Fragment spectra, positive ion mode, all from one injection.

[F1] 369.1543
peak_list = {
    351.1467: 40,
    351.1046: 100,
    333.1323: 62,
    333.0962: 69,
    323.1118: 71,
    315.1217: 31,
    305.1365: 35,
    305.1012: 85,
    291.0854: 29,
    287.1271: (44, "C17H19O4+ (CH6O4 lost)"),
    287.0911: (44, "C16H15O5+ (C2H10O3 lost)"),
    277.1069: (52, "C15H17O5+ (C3H8O3 lost)"),
    273.0760: (28, "C15H13O5+ (C3H12O3 lost)"),
    259.0967: (45, "C15H15O4+ (C3H10O4 lost)"),
    245.0811: 40,
    243.1029: 28,
    231.1014: (38, "C14H15O3+ (C4H10O5 lost)"),
    227.1067: (30, "C15H15O2+ (C3H10O6 lost)"),
    217.0862: (41, "C13H13O3+ (C5H12O5 lost)"),
    215.1068: (39, "C14H15O2+ (C4H10O6 lost)"),
    201.0914: (33, "C13H13O2+ (C5H12O6 lost)"),
    189.0911: (30, "C12H13O2+ (C6H12O6 lost)")
}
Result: Ion C18H25O8+, likely [M+H]+ of C18H24O8; structure open. Eluted at 603 s.

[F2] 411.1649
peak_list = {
    393.1601: 45,
    393.1186: 100,
    375.1429: 47,
    375.1067: 92,
    365.1209: 54,
    357.1327: (27, "C20H21O6+ (3 H2O lost)"),
    347.1479: 39,
    347.1121: (85, "C18H19O7+ (C2H8O2 lost)"),
    333.0965: (30, "C17H17O7+ (C3H10O2 lost)"),
    329.1385: (40, "C19H21O5+ (CH6O4 lost)"),
    329.1018: (52, "C18H17O6+ (C2H10O3 lost)"),
    319.1153: 35,
    315.1225: (27, "C18H19O5+ (C2H8O4 lost)"),
    315.0848: 34,
    301.1058: 42,
    287.0912: 34,
    283.0961: (30, "C17H15O4+ (C3H12O5 lost)"),
    273.1118: (30, "C16H17O4+ (C4H10O5 lost)"),
    259.0959: (35, "C15H15O4+ (C5H12O5 lost)"),
    255.1015: 29,
    216.2258: 39,
    215.1062: (34, "C14H15O2+ (C6H12O7 lost)")
}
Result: Ion C20H27O9+, likely [M+H]+ of C20H26O9; structure open. Eluted at 603 s.

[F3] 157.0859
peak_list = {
    157.0860: (24, "C8H13O3+ precursor"),
    139.1119: 88,
    139.0755: (66, "C8H11O2+ (H2O lost)"),
    125.0599: (8, "C7H9O2+ (CH4O lost)"),
    121.1013: 55,
    121.0648: (7, "C8H9O+ (2 H2O lost)"),
    111.1169: 39,
    111.0805: (53, "C7H11O+ (CH2O2 lost)"),
    99.0805: (8, "C6H11O+ (C2H2O2 lost)"),
    97.1013: 59,
    97.0649: (58, "C6H9O+ (C2H4O2 lost)"),
    95.0856: (31, "C7H11+ (CH2O3 lost)"),
    93.0700: (44, "C7H9+ (CH2O2 + H2O lost)"),
    83.0856: (28, "C6H11+ (C2H2O3 lost)"),
    83.0492: (18, "C5H7O+ (C3H6O2 lost)"),
    81.0700: (33, "C6H9+ (C2H4O3 lost)"),
    79.0543: (14, "C6H7+ (C2H6O3 lost)"),
    71.0492: (8, "C4H7O+ (C4H6O2 lost)"),
    69.0700: (100, "C5H9+ (C3H4O3 lost)"),
    67.0544: (10, "C5H7+ (C3H6O3 lost)"),
    57.0702: (9, "C4H9+ (C4H4O3 lost)"),
    55.0546: (30, "C4H7+ (C4H6O3 lost)")
}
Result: Ion C8H13O3+, likely [M+H]+ of C8H12O3; structure open. Eluted at 648 s.

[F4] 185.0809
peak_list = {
    185.0807: (24, "C9H13O4+ precursor"),
    167.1068: 37,
    167.0704: (27, "C9H11O3+ (H2O lost)"),
    153.0741: 16,
    153.0547: (61, "C8H9O3+ (CH4O lost)"),
    149.1326: 16,
    149.0962: 22,
    143.0704: (26, "C7H11O3+ (C2H2O lost)"),
    139.1119: 21,
    139.0755: (37, "C8H11O2+ (CH2O2 lost)"),
    125.0962: 33,
    125.0598: (100, "C7H9O2+ (C2H4O2 lost)"),
    121.1013: 23,
    111.0806: (13, "C7H11O+ (C2H2O3 lost)"),
    111.0441: (31, "C6H7O2+ (C3H6O2 lost)"),
    109.0649: (14, "C7H9O+ (C2H4O3 lost)"),
    107.0856: (27, "C8H11+ (CH2O4 lost)"),
    97.1013: (17, "C7H13+ (C2O4 lost)"),
    97.0649: (33, "C6H9O+ (C3H4O3 lost)"),
    93.0700: (12, "C7H9+ (C2H4O4 lost)"),
    83.0856: (21, "C6H11+ (C3H2O4 lost)"),
    69.0700: (21, "C5H9+ (C4H4O4 lost)")
}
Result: Ion C9H13O4+, likely [M+H]+ of C9H12O4; structure open. Eluted at 600 s.

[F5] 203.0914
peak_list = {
    185.0808: (10, "C9H13O4+ (H2O lost)"),
    185.0709: 5,
    175.1115: 7,
    175.0754: 8,
    171.0654: (14, "C8H11O4+ (CH4O lost)"),
    167.0703: (7, "C9H11O3+ (2 H2O lost)"),
    161.0961: 31,
    159.1169: 5,
    157.1011: 8,
    157.0860: (14, "C8H13O3+ (CH2O2 lost)"),
    153.0547: (66, "C8H9O3+ (CH6O2 lost)"),
    147.0808: 5,
    143.0855: 5,
    143.0705: (14, "C7H11O3+ (C2H4O2 lost)"),
    139.0753: (9, "C8H11O2+ (CH2O2 + H2O lost)"),
    135.0441: (20, "C8H7O2+ (CH8O3 lost)"),
    125.0598: (100, "C7H9O2+ (C2H6O3 lost)"),
    117.0547: (10, "C5H9O3+ (C4H6O2 lost)"),
    115.0755: (7, "C6H11O2+ (C3H4O3 lost)"),
    111.0441: (29, "C6H7O2+ (C3H8O3 lost)"),
    97.0649: (16, "C6H9O+ (C3H6O4 lost)"),
    73.0648: (6, "C4H9O+ (C5H6O4 lost)")
}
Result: Ion C9H15O5+, likely [M+H]+ of C9H14O5; structure open. Eluted at 591 s.

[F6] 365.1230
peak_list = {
    347.1656: 69,
    347.1236: 80,
    347.1134: (80, "C18H19O7+ (H2O lost)"),
    333.1450: 52,
    333.1115: 52,
    329.1357: 44,
    329.0999: 48,
    319.1148: 90,
    301.1419: 58,
    301.1065: (100, "C17H17O5+ (CH2O2 + H2O lost)"),
    287.0893: 42,
    283.1332: 43,
    283.0963: (39, "C17H15O4+ (CH6O4 lost)"),
    273.1115: (77, "C16H17O4+ (C2H4O4 lost)"),
    259.0966: (49, "C15H15O4+ (C3H6O4 lost)"),
    257.1177: (39, "C16H17O3+ (C2H4O5 lost)"),
    243.1023: (38, "C15H15O3+ (C3H6O5 lost)"),
    231.1020: (50, "C14H15O3+ (C4H6O5 lost)"),
    229.1224: (38, "C15H17O2+ (C3H4O6 lost)"),
    227.1069: (48, "C15H15O2+ (C3H6O6 lost)"),
    215.1071: (37, "C14H15O2+ (C4H6O6 lost)"),
    213.0914: (44, "C14H13O2+ (C4H8O6 lost)")
}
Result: Ion C18H21O8+, likely [M+H]+ of C18H20O8; structure open. Eluted at 626 s.

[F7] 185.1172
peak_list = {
    167.1430: 14,
    167.1068: (35, "C10H15O2+ (H2O lost)"),
    167.0704: 28,
    153.0740: 18,
    153.0547: 65,
    149.1326: 19,
    149.0962: (25, "C10H13O+ (2 H2O lost)"),
    143.0704: (25, "C7H11O3+ (C3H6 lost)"),
    139.1118: (22, "C9H15O+ (CH2O2 lost)"),
    139.0755: (38, "C8H11O2+ (C2H6O lost)"),
    125.0962: (43, "C8H13O+ (C2H4O2 lost)"),
    125.0598: (100, "C7H9O2+ (C3H8O lost)"),
    121.1012: (24, "C9H13+ (CH2O2 + H2O lost)"),
    111.0805: (14, "C7H11O+ (C3H6O2 lost)"),
    111.0441: (35, "C6H7O2+ (C4H10O lost)"),
    109.0649: (17, "C7H9O+ (C3H8O2 lost)"),
    107.0856: (31, "C8H11+ (C2H6O3 lost)"),
    97.1013: (14, "C7H13+ (C3H4O3 lost)"),
    97.0649: (35, "C6H9O+ (C4H8O2 lost)"),
    83.0856: (20, "C6H11+ (C4H6O3 lost)"),
    79.0543: (14, "C6H7+ (C4H10O3 lost)"),
    69.0700: (21, "C5H9+ (C5H8O3 lost)")
}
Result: Ion C10H17O3+, likely [M+H]+ of C10H16O3; structure open. Eluted at 602 s.

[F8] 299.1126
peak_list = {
    299.1095: (58, "C14H19O7+ precursor"),
    281.1382: 53,
    281.1016: (94, "C14H17O6+ (H2O lost)"),
    263.1274: 36,
    263.0916: (68, "C14H15O5+ (2 H2O lost)"),
    253.1228: 35,
    253.1069: (82, "C13H17O5+ (CH2O2 lost)"),
    239.0925: (43, "C12H15O5+ (C2H4O2 lost)"),
    235.0967: (100, "C13H15O4+ (CH2O2 + H2O lost)"),
    221.0811: (53, "C12H13O4+ (C2H6O3 lost)"),
    217.0863: (43, "C13H13O3+ (CH6O4 lost)"),
    215.7967: 38,
    207.1018: (56, "C12H15O3+ (C2H4O4 lost)"),
    207.0653: (33, "C11H11O4+ (C3H8O3 lost)"),
    203.0704: (43, "C12H11O3+ (C2H8O4 lost)"),
    193.0863: (65, "C11H13O3+ (C3H6O4 lost)"),
    191.1068: (36, "C12H15O2+ (C2H4O5 lost)"),
    189.0911: (40, "C12H13O2+ (C2H6O5 lost)"),
    175.0755: (58, "C11H11O2+ (C3H8O5 lost)"),
    165.0910: (33, "C10H13O2+ (C4H6O5 lost)"),
    154.1227: 43,
    93.0700: (33, "C7H9+")
}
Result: Ion C14H19O7+, likely [M+H]+ of C14H18O7; structure open. Eluted at 647 s.

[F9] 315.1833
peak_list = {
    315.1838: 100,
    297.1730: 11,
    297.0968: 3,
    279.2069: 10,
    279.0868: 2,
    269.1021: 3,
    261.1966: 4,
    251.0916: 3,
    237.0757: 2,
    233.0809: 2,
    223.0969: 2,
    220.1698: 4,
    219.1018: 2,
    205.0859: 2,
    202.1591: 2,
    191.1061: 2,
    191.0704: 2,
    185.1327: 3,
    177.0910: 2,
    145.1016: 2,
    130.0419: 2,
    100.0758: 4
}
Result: Neutral losses: H2O to 297.1730, HCl to 279.2069. Small ions: 145.1016 C11H13+, 100.0758 C5H10NO+. Ranked ion formulas (unconfirmed): C16H28ClN2O2+ 0.09. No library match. Eluted at 639 s.

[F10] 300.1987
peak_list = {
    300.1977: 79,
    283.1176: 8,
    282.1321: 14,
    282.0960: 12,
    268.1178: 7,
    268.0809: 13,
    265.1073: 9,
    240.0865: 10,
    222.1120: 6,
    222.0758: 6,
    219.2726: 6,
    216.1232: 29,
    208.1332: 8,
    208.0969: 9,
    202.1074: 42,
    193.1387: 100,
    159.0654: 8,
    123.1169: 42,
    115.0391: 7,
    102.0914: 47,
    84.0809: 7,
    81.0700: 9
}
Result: Small ions: 123.1169 C9H15+, 102.0914 C5H12NO+, 84.0809 C5H10N+, 81.0700 C6H9+. No confident formula. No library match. Eluted at 601 s.

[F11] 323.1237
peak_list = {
    323.1241: (89, "C15H19N2O6+ precursor"),
    305.1150: 24,
    305.1011: 24,
    291.1353: 23,
    291.0999: 16,
    287.1266: 14,
    277.1051: 31,
    263.1400: 23,
    259.1320: 16,
    259.0965: 29,
    249.1120: (15, "C14H17O4+ (CH2N2O2 lost)"),
    231.1017: (23, "C14H15O3+ (CH4N2O3 lost)"),
    217.0866: (26, "C13H13O3+ (C2H6N2O3 lost)"),
    213.0913: (15, "C14H13O2+ (CH6N2O4 lost)"),
    203.1066: (15, "C13H15O2+ (C2H4N2O4 lost)"),
    189.0913: (18, "C12H13O2+ (C3H6N2O4 lost)"),
    187.1119: (16, "C13H15O+ (C2H4N2O5 lost)"),
    182.0813: (35, "C9H12NO3+ (C6H7NO3 lost)"),
    176.0919: (100, "C7H14NO4+ (C8H5NO2 lost)"),
    173.0965: (14, "C12H13O+ (C3H6N2O5 lost)"),
    144.0656: (34, "C6H10NO3+ (C9H9NO3 lost)"),
    120.0809: (70, "C8H10N+")
}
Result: Tentative composition C15H19N2O6+. This spectrum alone may not be enough to confirm it. Eluted at 636 s.

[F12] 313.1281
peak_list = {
    313.1235: 41,
    295.1163: 100,
    295.0829: 51,
    277.1071: (60, "C15H17O5+ (2 H2O lost)"),
    267.1218: 40,
    267.0864: (36, "C13H15O6+ (C2H6O lost)"),
    249.1120: (85, "C14H17O4+ (CH2O2 + H2O lost)"),
    249.0763: (40, "C13H13O5+ (C2H8O2 lost)"),
    235.0965: (50, "C13H15O4+ (C2H6O3 lost)"),
    231.1021: (51, "C14H15O3+ (CH6O4 lost)"),
    221.1171: (29, "C13H17O3+ (C2H4O4 lost)"),
    221.0809: (42, "C12H13O4+ (C3H8O3 lost)"),
    217.0860: (37, "C13H13O3+ (C2H8O4 lost)"),
    207.1014: (36, "C12H15O3+ (C3H6O4 lost)"),
    203.1067: (45, "C13H15O2+ (C2H6O5 lost)"),
    193.0865: (36, "C11H13O3+ (C4H8O4 lost)"),
    189.0910: (38, "C12H13O2+ (C3H8O5 lost)"),
    179.0705: (28, "C10H11O3+ (C5H10O4 lost)"),
    177.0913: (31, "C11H13O2+ (C4H8O5 lost)"),
    175.0752: (29, "C11H11O2+ (C4H10O5 lost)"),
    163.0750: (31, "C10H11O2+ (C5H10O5 lost)"),
    161.0960: (29, "C11H13O+ (C4H8O6 lost)")
}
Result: Ion C15H21O7+, likely [M+H]+ of C15H20O7; structure open. Eluted at 640 s.

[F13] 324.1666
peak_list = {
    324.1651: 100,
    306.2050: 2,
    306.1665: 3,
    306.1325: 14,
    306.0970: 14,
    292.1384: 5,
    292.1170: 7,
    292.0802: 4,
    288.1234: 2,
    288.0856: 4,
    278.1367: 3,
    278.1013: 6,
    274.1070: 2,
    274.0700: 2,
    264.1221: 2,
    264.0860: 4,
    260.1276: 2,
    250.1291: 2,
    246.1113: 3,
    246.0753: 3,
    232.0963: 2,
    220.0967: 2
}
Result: Reads as metal adduct ion. Eluted at 653 s.

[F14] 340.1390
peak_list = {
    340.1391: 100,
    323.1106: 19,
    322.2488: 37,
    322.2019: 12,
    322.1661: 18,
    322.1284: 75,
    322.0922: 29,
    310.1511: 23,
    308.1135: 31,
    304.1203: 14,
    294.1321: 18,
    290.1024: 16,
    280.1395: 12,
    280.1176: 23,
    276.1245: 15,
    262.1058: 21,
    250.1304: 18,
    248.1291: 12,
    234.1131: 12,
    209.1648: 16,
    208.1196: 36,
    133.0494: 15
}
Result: Composition C16H22NO7+; not identified further. This scan alone may not settle the call. Eluted at 650 s.

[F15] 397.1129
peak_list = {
    397.1087: (49, "C18H21O10+ precursor"),
    379.1376: 100,
    379.1026: (78, "C18H19O9+ (H2O lost)"),
    361.1271: 69,
    361.0905: 42,
    351.1422: 41,
    351.1065: 66,
    333.1324: 91,
    333.0967: (73, "C17H17O7+ (CH2O2 + H2O lost)"),
    319.1152: 40,
    315.1220: 72,
    315.0870: (40, "C17H15O6+ (CH6O4 lost)"),
    305.1008: 42,
    301.1072: (50, "C17H17O5+ (CH4O5 lost)"),
    287.1275: 64,
    287.0915: (51, "C16H15O5+ (C2H6O5 lost)"),
    273.1117: (56, "C16H17O4+ (C2H4O6 lost)"),
    273.0754: (37, "C15H13O5+ (C3H8O5 lost)"),
    259.0963: (54, "C15H15O4+ (C3H6O6 lost)"),
    255.1014: (39, "C16H15O3+ (C2H6O7 lost)"),
    245.1180: (38, "C15H17O3+ (C3H4O7 lost)"),
    231.1017: (37, "C14H15O3+ (C4H6O7 lost)")
}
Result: Ion C18H21O10+, likely [M+H]+ of C18H20O10; structure open. Eluted at 654 s.

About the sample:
Source given for the study: environmental samples
Preparation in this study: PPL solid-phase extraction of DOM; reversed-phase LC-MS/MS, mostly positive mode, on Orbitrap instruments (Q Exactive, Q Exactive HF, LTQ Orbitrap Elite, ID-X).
Sample: material: algae extract 5% in marine DOM; extract: PPL solid-phase extraction; method: laboratory 24
Data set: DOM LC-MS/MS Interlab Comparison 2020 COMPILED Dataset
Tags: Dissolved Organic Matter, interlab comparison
